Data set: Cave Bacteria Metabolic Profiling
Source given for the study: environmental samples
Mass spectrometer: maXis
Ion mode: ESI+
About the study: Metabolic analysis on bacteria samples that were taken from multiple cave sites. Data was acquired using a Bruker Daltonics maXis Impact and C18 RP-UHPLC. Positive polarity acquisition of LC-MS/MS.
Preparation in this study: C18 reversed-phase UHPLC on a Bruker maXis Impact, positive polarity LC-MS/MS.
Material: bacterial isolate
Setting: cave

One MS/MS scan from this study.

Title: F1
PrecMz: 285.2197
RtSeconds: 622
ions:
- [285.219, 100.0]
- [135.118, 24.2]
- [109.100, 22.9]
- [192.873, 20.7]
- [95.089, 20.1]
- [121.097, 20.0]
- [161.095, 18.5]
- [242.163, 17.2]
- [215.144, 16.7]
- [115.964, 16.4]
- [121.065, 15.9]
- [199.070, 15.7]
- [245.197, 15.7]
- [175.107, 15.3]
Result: Best ion formula, uncertain: C20H29O+.
